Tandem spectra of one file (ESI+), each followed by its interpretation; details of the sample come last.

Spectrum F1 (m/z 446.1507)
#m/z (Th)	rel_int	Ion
70.0656	5	C4H8N+
81.0339	3
84.0445	4
109.0285	3
111.0447	15	C6H7O2+
117.0550	5	C5H9O3+
152.0573	34	C5H6N5O+
169.1324	3
171.0770	3
197.1280	3
214.1093	16
224.0537	5
245.0622	6	C5H13N2O9+
246.0420	4
250.0925	3
258.0441	14
278.0599	3
278.0898	4
296.1016	42	C13H16N2O6+•
300.1160	3
314.1112	100	C11H16N5O6+
314.1518	4
352.1477	6
369.8396	3
380.1366	3
380.1846	4
428.1137	41
428.1707	9
Assignment: Likely formula C16H23N5O10 ([M+H]+, ion C16H24N5O10+). Observed at 247 s.
Ranked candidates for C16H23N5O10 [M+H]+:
- 0.11 O=C(CNc1nc2c(ncn2C2OC(CO)C(O)C2O)c(=O)[nH]1)C(O)C(O)C(O)CO (in silico)
- 0.89 not listed

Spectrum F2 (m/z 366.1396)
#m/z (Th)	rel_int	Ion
70.0659	19	C4H8N+
81.0341	15	C5H5O+
84.0449	22	C4H6NO+
85.0289	24	C4H5O2+
97.0288	20	C5H5O2+
109.0291	16	C6H5O2+
118.0866	17	C5H12NO2+
126.0557	14	C6H8NO2+
127.0394	20	C6H7O3+
130.0868	17	C6H12NO2+
144.0661	15	C6H10NO3+
156.0775	30
162.1028	16
192.0655	33	C10H10NO3+
204.0873	34	C8H14NO5+
216.1232	20	C10H18NO4+
240.0882	17	C11H14NO5+
244.1189	88	C11H18NO5+
246.0732	17
260.1132	29	C11H18NO6+
261.1212	24
262.1292	100	C11H20NO6+
288.1085	40	C12H18NO7+ (C2H6O3 lost)
291.1355	14
306.1194	22	C12H20NO8+ (C2H4O2 lost)
320.1272	15
348.1279	43
348.1685	21
Assignment: Best ion formula, uncertain: C14H24NO10+. Possibly formed in the source. Observed at 247 s.

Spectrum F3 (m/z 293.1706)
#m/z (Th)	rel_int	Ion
69.0340	3
85.0290	2
86.0970	26	C5H12N+
97.0289	3
98.0969	3
116.1073	3
127.0392	8	C6H7O3+
128.1073	2
132.1020	34	C6H14NO2+
143.0579	3
144.1020	30	C7H14NO2+
145.0496	2
161.0685	4
210.1127	4	C11H16NO3+ (CH9NO3 lost)
212.1283	11	C11H18NO3+ (CH7NO3 lost)
230.1388	76	C11H20NO4+ (CH5NO2 lost)
248.1495	21	C11H22NO5+ (CH3NO lost)
258.1336	65
276.1442	100
Assignment: Composition C12H25N2O6+; not identified further. Observed at 248 s.

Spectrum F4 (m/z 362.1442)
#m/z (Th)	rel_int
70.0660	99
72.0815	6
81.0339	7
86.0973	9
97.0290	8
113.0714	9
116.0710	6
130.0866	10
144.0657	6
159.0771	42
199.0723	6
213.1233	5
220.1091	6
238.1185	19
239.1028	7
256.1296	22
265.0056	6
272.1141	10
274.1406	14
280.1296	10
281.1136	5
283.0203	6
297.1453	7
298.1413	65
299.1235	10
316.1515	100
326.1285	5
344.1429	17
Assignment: Low-mass fragments fit 159.0771 C6H11N2O3+, 144.0657 C6H10NO3+, 130.0866 C6H12NO2+, 116.0710 C5H10NO2+, 113.0714 C5H9N2O+, 97.0290 C5H5O2+, 86.0973 C5H12N+, 81.0339 C5H5O+, 72.0815 C4H10N+, 70.0660 C4H8N+. Often a marker: 70.0660 (proline immonium); isomers are possible. Observed at 247 s.

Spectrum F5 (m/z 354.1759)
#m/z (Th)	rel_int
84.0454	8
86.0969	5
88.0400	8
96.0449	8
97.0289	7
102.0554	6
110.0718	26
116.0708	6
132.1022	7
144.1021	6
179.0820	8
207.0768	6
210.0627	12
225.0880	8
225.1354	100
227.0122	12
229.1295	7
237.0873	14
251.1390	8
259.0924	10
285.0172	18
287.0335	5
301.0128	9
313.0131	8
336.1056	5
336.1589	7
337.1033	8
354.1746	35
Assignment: Neutral losses: C5H7NO3 to 225.1354. Low-mass fragments fit 144.1021 C7H14NO2+, 132.1022 C6H14NO2+, 116.0708 C5H10NO2+, 110.0718 C5H8N3+, 102.0554 C4H8NO2+, 97.0289 C5H5O2+, 96.0449 C5H6NO+, 88.0400 C3H6NO2+, 86.0969 C5H12N+. Often a marker: 110.0718 (histidine immonium); isomers are possible. Observed at 247 s.

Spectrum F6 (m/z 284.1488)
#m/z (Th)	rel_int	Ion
69.0344	10	C4H5O+
70.0660	64	C4H8N+
81.0341	21	C5H5O+
84.0451	62	C4H6NO+
84.0812	9	C5H10N+
87.0445	14	C4H7O2+
97.0289	18	C5H5O2+
110.0714	16
121.0654	32	C8H9O+
122.0687	20
123.0716	14
137.0599	11	C8H9O2+
152.0571	100
165.0547	23	C9H9O3+
178.0719	11	C6H12NO5+
178.0877	12	C10H12NO2+
187.1087	34
199.0171	11
206.1188	10	C12H16NO2+ (C2H6O3 lost)
216.0462	11
224.0936	27	C11H14NO4+ (C3H8O lost)
238.1085	81	C12H16NO4+ (C2H6O lost)
241.0840	10
242.1145	45
266.0617	9
266.1023	74
266.1396	26	C14H20NO4+ (H2O lost)
284.1492	85	C14H22NO5+ precursor
Assignment: Best ion formula, uncertain: C14H22NO5+. Another ion of the same compound would help confirm this. Observed at 248 s.

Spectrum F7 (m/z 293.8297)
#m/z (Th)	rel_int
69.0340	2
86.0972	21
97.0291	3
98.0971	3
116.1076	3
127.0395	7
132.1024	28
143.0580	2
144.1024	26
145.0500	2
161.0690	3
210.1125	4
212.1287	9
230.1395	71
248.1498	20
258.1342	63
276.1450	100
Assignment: Low-mass fragments fit 86.0972 C5H12N+. Often a marker: 86.0972 (leucine or isoleucine immonium); isomers are possible. Observed at 248 s.

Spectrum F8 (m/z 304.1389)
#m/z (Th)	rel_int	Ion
70.0657	17	C4H8N+
72.0816	91	C4H10N+
81.0339	16	C5H5O+
84.0448	15	C4H6NO+
84.0813	16	C5H10N+
85.0288	17	C4H5O2+
97.0286	15	C5H5O2+
118.0866	34	C5H12NO2+
125.0598	25	C7H9O2+
127.0392	21	C6H7O3+
129.1025	100
130.0502	37	C5H8NO3+
130.0869	53	C6H12NO2+
142.0504	15	C6H8NO3+
144.1024	37	C7H14NO2+
147.0767	16
148.0609	48	C5H10NO4+
150.0917	24	C9H12NO+
157.0973	17
180.1032	35	C10H14NO2+
187.0600	18	C8H11O5+
196.0974	97	C10H14NO3+
198.1127	32	C10H16NO3+
226.1091	34	C11H16NO4+ (C2H6O3 lost)
244.1185	12	C11H18NO5+ (C2H4O2 lost)
258.1351	55	C12H20NO5+ (CH2O2 lost)
272.1233	15
286.1321	24
Assignment: Likely formula C13H21NO7 ([M+H]+, ion C13H22NO7+). Observed at 248 s.

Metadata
Source given for the study: cereal vinegar sediment (food)
Instrument: Q Exactive HF-X
Preparation in this study: 100 mg sediment extracted with 80% methanol containing 2-chlorophenylalanine, bead grinding, ultrasonication, centrifugation, 0.22 um filtration. Vanquish UHPLC, HSS T3 column, Q Exactive HF-X, positive mode, DDA HCD.
This injection: extract: 80% methanol; method: positive mode, HSS T3, Q Exactive HF-X; material: cereal vinegar sediment
Study: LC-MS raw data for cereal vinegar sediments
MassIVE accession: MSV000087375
